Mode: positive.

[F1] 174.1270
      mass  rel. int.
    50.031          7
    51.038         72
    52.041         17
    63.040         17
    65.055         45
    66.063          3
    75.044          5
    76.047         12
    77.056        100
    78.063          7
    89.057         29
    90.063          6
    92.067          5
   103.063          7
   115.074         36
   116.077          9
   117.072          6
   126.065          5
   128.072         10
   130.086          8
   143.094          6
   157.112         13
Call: Composition C12H16N+; not identified further. This scan alone may not settle the call. Some main peaks are unassigned, so the spectrum may be mixed. RT = 154 s

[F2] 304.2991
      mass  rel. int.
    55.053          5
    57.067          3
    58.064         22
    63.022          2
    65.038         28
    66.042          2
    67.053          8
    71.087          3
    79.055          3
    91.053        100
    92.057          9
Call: Likely Benzododecinium, CCCCCCCCCCCC[N+](C)(C)Cc1ccccc1 or a close isomer (C21H38N, [M]+). RT = 157 s.
Structure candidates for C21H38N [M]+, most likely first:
Benzododecinium, CCCCCCCCCCCC[N+](C)(C)Cc1ccccc1: 0.89
other: 0.11
Peak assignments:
91.053 = C7H7+
67.053 = C5H7+
65.038 = C5H5+
58.064 = C3H8N+
55.053 = C4H7+

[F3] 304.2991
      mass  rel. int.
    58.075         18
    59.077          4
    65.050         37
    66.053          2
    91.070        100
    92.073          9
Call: Composition C21H38N+; not identified further. Some main peaks are unassigned, so the spectrum may be mixed. RT = 154 s

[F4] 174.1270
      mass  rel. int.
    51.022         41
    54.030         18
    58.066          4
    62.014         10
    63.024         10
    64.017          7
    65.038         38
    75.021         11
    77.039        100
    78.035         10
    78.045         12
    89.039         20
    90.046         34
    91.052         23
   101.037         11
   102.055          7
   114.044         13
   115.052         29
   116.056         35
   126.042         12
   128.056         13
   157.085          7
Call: [M+H]+ of C12H15N; best candidate, uncertain: 2,2,4-Trimethyl-1,2-dihydroquinoline, CC1=CC(C)(C)Nc2ccccc21. RT = 165 s.
Structure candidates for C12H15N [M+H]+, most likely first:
2,2,4-Trimethyl-1,2-dihydroquinoline, CC1=CC(C)(C)Nc2ccccc21: 0.54
other: 0.46
Peak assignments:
101.037 = C8H5+
89.039 = C7H5+
78.035 = C5H4N+
77.039 = C6H5+
65.038 = C5H5+
64.017 = C4H2N+
63.024 = C5H3+
58.066 = C3H8N+
51.022 = C4H3+

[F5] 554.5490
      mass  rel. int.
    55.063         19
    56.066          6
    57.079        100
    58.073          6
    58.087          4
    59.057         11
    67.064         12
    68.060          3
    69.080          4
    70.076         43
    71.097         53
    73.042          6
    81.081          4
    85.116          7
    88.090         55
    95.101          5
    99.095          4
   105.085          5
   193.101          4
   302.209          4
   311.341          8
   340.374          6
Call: Tentative composition C35H72NO3+. This scan alone may not settle the call. Some main peaks are unassigned, so the spectrum may be mixed. RT = 155 s

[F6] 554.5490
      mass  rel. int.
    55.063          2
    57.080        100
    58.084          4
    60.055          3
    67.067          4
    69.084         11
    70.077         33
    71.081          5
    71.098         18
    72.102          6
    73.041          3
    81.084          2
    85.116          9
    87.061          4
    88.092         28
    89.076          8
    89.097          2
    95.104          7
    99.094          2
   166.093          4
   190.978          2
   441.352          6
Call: Tentative composition C35H72NO3+. This scan alone may not settle the call. Some main peaks are unassigned, so the spectrum may be mixed. RT = 156 s

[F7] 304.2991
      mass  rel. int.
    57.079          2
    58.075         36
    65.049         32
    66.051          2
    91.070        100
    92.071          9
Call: Composition C21H38N+; not identified further. Some main peaks are unassigned, so the spectrum may be mixed. RT = 155 s

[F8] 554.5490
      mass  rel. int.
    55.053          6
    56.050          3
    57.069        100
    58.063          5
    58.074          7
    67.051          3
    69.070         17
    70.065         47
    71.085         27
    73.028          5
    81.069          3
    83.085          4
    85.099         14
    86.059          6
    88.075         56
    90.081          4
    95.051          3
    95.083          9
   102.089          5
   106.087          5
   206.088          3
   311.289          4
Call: Tentative composition C35H72NO3+. RT = 164 s.
Peak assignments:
73.028 = C3H5O2+
71.085 = C5H11+
69.070 = C5H9+
57.069 = C4H9+
55.053 = C4H7+

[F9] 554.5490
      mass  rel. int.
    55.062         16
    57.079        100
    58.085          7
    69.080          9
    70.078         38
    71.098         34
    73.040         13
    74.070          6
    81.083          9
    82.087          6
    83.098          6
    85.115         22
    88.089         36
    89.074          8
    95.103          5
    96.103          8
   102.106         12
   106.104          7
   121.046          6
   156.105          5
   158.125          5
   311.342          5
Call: Tentative composition C35H72NO3+. This scan alone may not settle the call. Some main peaks are unassigned, so the spectrum may be mixed. RT = 154 s

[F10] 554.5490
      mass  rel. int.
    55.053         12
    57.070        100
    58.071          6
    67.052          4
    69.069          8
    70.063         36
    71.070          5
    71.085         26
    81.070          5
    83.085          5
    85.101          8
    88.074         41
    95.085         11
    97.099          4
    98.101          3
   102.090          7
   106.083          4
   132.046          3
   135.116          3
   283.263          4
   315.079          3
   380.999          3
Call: Tentative composition C35H72NO3+. RT = 173 s.
Peak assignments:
95.085 = C7H11+
85.101 = C6H13+
83.085 = C6H11+
81.070 = C6H9+
71.085 = C5H11+
69.069 = C5H9+
57.070 = C4H9+
55.053 = C4H7+

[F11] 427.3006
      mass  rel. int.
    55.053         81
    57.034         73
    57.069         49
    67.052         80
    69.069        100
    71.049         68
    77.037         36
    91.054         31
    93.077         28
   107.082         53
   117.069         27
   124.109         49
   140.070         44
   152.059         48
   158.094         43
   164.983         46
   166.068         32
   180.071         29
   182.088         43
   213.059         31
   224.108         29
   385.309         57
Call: Small ions: 69.069 C5H9+, 57.069 C4H9+, 57.034 C3H5O+, 55.053 C4H7+. RT = 160 s

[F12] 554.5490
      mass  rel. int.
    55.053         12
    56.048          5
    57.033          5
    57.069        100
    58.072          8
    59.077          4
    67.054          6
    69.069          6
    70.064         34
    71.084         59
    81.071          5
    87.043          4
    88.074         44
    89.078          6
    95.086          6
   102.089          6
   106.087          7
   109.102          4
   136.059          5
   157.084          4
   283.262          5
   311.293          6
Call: Tentative composition C35H72NO3+. RT = 169 s.
Peak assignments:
311.293 = C20H39O2+
283.262 = C18H35O2+
157.084 = C8H13O3+
109.102 = C8H13+
95.086 = C7H11+
87.043 = C4H7O2+
81.071 = C6H9+
71.084 = C5H11+
69.069 = C5H9+
67.054 = C5H7+
57.069 = C4H9+
57.033 = C3H5O+
55.053 = C4H7+

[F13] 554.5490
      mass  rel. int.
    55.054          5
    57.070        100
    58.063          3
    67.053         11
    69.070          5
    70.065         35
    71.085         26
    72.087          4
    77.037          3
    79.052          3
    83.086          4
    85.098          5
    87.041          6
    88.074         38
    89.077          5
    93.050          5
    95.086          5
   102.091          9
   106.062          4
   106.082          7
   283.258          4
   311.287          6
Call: Tentative composition C35H72NO3+. RT = 164 s.
Peak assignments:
95.086 = C7H11+
83.086 = C6H11+
71.085 = C5H11+
69.070 = C5H9+
67.053 = C5H7+
57.070 = C4H9+
55.054 = C4H7+

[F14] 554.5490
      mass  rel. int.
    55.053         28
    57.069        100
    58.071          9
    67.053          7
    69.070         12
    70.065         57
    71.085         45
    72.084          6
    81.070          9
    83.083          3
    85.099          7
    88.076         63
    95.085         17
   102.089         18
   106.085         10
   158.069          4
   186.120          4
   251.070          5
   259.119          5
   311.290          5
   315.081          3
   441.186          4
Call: Tentative composition C35H72NO3+. RT = 168 s.
Peak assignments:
95.085 = C7H11+
81.070 = C6H9+
71.085 = C5H11+
69.070 = C5H9+
67.053 = C5H7+
57.069 = C4H9+
55.053 = C4H7+

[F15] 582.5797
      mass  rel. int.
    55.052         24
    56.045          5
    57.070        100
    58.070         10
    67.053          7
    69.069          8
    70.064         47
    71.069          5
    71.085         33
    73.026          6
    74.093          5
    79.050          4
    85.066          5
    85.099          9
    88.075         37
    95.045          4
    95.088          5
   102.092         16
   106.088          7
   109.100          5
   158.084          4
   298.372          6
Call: Formula candidates: C37H76NO3+ 0.76. Top candidate: [M+H]+ of C37H75NO3. If C37H76NO3+: assigned ions: 109.100 C8H13+, 102.092 C5H12NO+, 88.075 C4H10NO+, 85.066 C5H9O+, 71.085 C5H11+, 70.064 C4H8N+, 69.069 C5H9+, 67.053 C5H7+, 57.070 C4H9+, 55.052 C4H7+. RT = 172 s

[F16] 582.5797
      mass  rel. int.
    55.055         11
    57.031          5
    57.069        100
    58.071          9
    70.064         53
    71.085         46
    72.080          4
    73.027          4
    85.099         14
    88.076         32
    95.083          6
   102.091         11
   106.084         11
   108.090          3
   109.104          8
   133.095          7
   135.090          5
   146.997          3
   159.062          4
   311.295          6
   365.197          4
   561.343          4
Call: Formula candidates: C37H76NO3+ 0.75. Top candidate: [M+H]+ of C37H75NO3. If C37H76NO3+: fragment formulas: 311.295 C20H39O2+, 102.091 C5H12NO+, 88.076 C4H10NO+, 72.080 C4H10N+, 71.085 C5H11+, 70.064 C4H8N+, 57.069 C4H9+, 55.055 C4H7+. RT = 171 s

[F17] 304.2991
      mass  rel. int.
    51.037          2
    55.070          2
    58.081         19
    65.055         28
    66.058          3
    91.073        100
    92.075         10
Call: Composition C21H38N+; not identified further. This scan alone may not settle the call. Some main peaks are unassigned, so the spectrum may be mixed. RT = 154 s

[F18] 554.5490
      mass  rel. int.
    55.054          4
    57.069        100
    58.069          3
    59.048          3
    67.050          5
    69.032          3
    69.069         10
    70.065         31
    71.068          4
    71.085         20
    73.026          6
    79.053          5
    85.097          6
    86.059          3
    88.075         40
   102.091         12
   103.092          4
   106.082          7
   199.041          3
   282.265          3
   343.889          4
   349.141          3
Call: Tentative composition C35H72NO3+. RT = 159 s.
Peak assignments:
79.053 = C6H7+
71.085 = C5H11+
69.069 = C5H9+
57.069 = C4H9+
55.054 = C4H7+

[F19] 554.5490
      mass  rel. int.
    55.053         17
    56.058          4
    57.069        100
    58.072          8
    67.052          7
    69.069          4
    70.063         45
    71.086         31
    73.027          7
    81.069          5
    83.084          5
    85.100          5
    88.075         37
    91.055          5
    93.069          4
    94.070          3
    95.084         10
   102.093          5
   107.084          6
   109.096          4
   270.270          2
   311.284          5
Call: Tentative composition C35H72NO3+. RT = 166 s.
Peak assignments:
107.084 = C8H11+
95.084 = C7H11+
91.055 = C7H7+
85.100 = C6H13+
83.084 = C6H11+
81.069 = C6H9+
73.027 = C3H5O2+
71.086 = C5H11+
57.069 = C4H9+
55.053 = C4H7+

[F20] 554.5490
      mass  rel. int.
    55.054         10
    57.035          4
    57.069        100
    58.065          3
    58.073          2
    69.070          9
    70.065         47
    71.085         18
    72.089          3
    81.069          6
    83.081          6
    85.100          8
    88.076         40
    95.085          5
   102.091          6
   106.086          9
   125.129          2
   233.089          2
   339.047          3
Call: Tentative composition C35H72NO3+. RT = 162 s.
Peak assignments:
95.085 = C7H11+
85.100 = C6H13+
81.069 = C6H9+
71.085 = C5H11+
69.070 = C5H9+
57.069 = C4H9+
55.054 = C4H7+

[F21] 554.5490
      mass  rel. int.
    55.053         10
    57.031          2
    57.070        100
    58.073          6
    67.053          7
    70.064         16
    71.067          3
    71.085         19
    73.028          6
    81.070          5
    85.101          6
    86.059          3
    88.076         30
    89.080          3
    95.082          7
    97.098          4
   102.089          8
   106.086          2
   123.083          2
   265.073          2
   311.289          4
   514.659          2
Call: Tentative composition C35H72NO3+. RT = 165 s.
Peak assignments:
85.101 = C6H13+
81.070 = C6H9+
73.028 = C3H5O2+
71.085 = C5H11+
67.053 = C5H7+
57.070 = C4H9+
55.053 = C4H7+

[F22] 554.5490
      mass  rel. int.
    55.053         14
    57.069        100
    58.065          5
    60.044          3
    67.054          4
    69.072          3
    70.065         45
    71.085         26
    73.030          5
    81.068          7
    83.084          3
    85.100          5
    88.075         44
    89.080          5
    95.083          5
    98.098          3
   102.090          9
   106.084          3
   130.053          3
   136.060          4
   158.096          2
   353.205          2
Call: Tentative composition C35H72NO3+. RT = 169 s.
Peak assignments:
85.100 = C6H13+
81.068 = C6H9+
71.085 = C5H11+
67.054 = C5H7+
57.069 = C4H9+
55.053 = C4H7+

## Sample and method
Species: Antarctic bacteria
Acquired on: Agilent QTOF
Dataset: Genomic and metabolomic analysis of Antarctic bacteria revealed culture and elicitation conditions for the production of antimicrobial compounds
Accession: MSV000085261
